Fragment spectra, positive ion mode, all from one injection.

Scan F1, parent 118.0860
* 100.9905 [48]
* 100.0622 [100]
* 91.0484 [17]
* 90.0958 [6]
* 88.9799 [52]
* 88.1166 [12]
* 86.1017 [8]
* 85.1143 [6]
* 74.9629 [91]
Best ion formula, uncertain: C5H12NO2+. Much of the strong signal is not assigned to this ion. Retention time: 5.9 min.

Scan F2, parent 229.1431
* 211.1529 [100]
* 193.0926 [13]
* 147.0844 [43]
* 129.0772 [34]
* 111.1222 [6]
Best ion formula, uncertain: C12H21O4+. A better scan would help confirm this. Much of the strong signal is not assigned to this ion. Retention time: 5.9 min.

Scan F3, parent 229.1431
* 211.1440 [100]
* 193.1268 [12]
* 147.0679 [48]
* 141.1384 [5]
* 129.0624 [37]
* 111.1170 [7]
Best ion formula, uncertain: C12H21O4+. A better scan would help confirm this. Much of the strong signal is not assigned to this ion. Retention time: 5.9 min.

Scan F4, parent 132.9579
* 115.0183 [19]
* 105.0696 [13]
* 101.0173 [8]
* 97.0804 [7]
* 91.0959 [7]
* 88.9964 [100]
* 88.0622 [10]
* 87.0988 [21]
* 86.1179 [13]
Likely inorganic or metal-containing ion. A better scan would help confirm this. (p = 0.74). Retention time: 5.9 min.

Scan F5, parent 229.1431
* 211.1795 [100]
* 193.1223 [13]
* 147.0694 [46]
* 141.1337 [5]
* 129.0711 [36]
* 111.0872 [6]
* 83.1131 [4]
Best ion formula, uncertain: C12H21O4+. A better scan would help confirm this. Much of the strong signal is not assigned to this ion. Retention time: 5.9 min.

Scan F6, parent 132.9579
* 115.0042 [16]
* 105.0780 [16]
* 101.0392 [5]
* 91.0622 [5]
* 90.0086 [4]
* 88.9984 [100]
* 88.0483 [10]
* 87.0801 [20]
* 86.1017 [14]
Likely inorganic or metal-containing ion. A better scan would help confirm this. (p = 0.75). Retention time: 5.9 min.

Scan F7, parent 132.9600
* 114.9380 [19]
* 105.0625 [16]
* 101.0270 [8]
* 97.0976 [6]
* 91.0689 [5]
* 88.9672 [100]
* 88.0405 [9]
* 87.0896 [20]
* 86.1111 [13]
Likely inorganic or metal-containing ion. A better scan would help confirm this. (p = 0.78). Retention time: 5.9 min.

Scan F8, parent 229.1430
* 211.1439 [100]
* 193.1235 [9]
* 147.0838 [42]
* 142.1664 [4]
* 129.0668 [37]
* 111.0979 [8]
Best ion formula, uncertain: C12H21O4+. A better scan would help confirm this. Much of the strong signal is not assigned to this ion. Retention time: 5.9 min.

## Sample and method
Species: Homo sapiens
Acquired on: LTQ Orbitrap Velos (Thermo Scientific)
Preparation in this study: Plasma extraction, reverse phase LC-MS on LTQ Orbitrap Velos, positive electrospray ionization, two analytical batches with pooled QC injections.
Material: maternal plasma
Project: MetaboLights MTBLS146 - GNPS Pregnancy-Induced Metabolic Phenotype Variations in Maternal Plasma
